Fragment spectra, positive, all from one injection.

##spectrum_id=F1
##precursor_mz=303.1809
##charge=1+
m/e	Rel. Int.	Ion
79.056	6
81.070	19	C6H9+
83.086	8	C6H11+
87.045	58	C4H7O2+
93.070	17	C7H9+
95.086	19	C7H11+
97.065	16	C6H9O+
99.081	8	C6H11O+
107.086	18	C8H11+
109.102	10	C8H13+
111.081	10	C7H11O+
115.039	100	C5H7O3+
133.050	10	C5H9O4+
135.117	54	C10H15+
137.060	52	C8H9O2+
153.127	92	C10H17O+
154.131	11
171.138	32	C10H19O2+
Likely formula C15H26O6 ([M+H]+, ion C15H27O6+). (p = 0.79). Retention 4.1 min.

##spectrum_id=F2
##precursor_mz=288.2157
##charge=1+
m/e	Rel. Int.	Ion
81.071	87	C6H9+
95.087	62
97.066	51
99.044	84	C5H7O2+
107.086	51	C8H11+
109.065	78	C7H9O+
109.102	50	C8H13+
111.081	59	C7H11O+
123.081	52
123.117	65	C9H15+
125.096	59
149.096	53	C10H13O+
155.107	54	C9H15O2+
167.107	57
174.077	56	C7H12NO4+
207.138	100	C13H19O2+
225.152	72
253.144	57
Tentative composition C15H30NO4+. (p = 0.77). Retention 2.7 min.

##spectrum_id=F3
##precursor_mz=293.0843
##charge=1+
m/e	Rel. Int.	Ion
81.070	6	C6H9+
93.070	7	C7H9+
95.086	7	C7H11+
99.044	5	C5H7O2+
99.081	5	C6H11O+
107.086	6	C8H11+
109.029	15	C6H5O2+
109.102	5	C8H13+
111.044	12	C6H7O2+
111.081	5	C7H11O+
121.040	16
123.081	5
125.096	7
156.995	100	C6H5O3S+
157.999	9
251.037	28	C12H11O4S+
252.041	5
293.084	60	precursor
Tentatively 4-((4-Isopropoxyphenyl)sulfonyl)phenol, CC(C)Oc1ccc(S(=O)(=O)c2ccc(O)cc2)cc1 (C15H16O4S, [M+H]+). (p = 0.58). Retention 4.4 min.
Ranked candidates for C15H16O4S [M+H]+: 4-((4-Isopropoxyphenyl)sulfonyl)phenol, CC(C)Oc1ccc(S(=O)(=O)c2ccc(O)cc2)cc1: 0.58 | not listed: 0.42

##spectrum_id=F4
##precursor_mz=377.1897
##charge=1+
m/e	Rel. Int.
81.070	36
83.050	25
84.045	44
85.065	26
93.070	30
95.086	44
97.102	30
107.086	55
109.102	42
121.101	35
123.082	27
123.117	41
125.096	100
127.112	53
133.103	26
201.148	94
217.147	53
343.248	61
Low-mass fragments fit 127.112 C8H15O+, 123.117 C9H15+, 109.102 C8H13+, 107.086 C8H11+, 97.102 C7H13+, 95.086 C7H11+, 93.070 C7H9+, 85.065 C5H9O+, 84.045 C4H6NO+, 83.050 C5H7O+, 81.070 C6H9+. Retention 5.0 min.

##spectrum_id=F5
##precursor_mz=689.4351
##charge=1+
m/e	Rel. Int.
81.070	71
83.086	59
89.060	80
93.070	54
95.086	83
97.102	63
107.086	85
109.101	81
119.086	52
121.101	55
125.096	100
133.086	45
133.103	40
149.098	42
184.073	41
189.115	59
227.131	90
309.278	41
Low-mass fragments fit 133.086 C6H13O3+, 119.086 C9H11+, 109.101 C8H13+, 107.086 C8H11+, 97.102 C7H13+, 95.086 C7H11+, 93.070 C7H9+, 89.060 C4H9O2+, 83.086 C6H11+, 81.070 C6H9+. Retention 5.2 min.

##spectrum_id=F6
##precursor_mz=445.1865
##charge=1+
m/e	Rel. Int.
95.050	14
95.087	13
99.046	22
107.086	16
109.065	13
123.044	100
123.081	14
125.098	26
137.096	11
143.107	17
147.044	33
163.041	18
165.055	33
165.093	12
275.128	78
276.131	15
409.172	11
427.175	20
Losses from the precursor: H2O to 427.175. Low-mass fragments fit 137.096 C9H13O+, 123.044 C7H7O2+, 109.065 C7H9O+, 107.086 C8H11+, 95.050 C6H7O+. Formula candidates: C25H25N4O4+ (score 0.49, explains 74%). Retention 3.4 min.

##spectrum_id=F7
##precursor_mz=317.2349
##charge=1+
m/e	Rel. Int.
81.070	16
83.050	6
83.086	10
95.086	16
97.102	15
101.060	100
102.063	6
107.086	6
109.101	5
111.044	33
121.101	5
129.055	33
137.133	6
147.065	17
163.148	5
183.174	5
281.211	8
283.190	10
Low-mass fragments fit 137.133 C10H17+, 111.044 C6H7O2+, 107.086 C8H11+, 101.060 C5H9O2+, 97.102 C7H13+, 95.086 C7H11+, 83.086 C6H11+, 83.050 C5H7O+, 81.070 C6H9+. Retention 4.7 min.

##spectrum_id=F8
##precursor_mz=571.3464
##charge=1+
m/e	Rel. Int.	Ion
81.070	16	C6H9+
83.086	17	C6H11+
85.102	21	C6H13+
89.060	100	C4H9O2+
93.070	16	C7H9+
95.086	18	C7H11+
97.102	32	C7H13+
107.086	18	C8H11+
109.102	63	C8H13+
125.096	53
133.086	57	C6H13O3+
173.120	17
177.112	18	C8H17O4+
189.112	42	C9H17O4+
227.128	56	C12H19O4+
381.227	18	C21H33O6+
383.244	22	C21H35O6+
399.238	38	C21H35O7+
Tentative composition C30H51O10+. Retention 5.2 min.

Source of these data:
Listed for the study as a whole: Homo sapiens, environmental samples
MS platform: Orbitrap (Q-Exactive)
Preparation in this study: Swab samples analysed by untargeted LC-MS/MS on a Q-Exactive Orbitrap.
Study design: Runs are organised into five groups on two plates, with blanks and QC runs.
Material: swab
Repository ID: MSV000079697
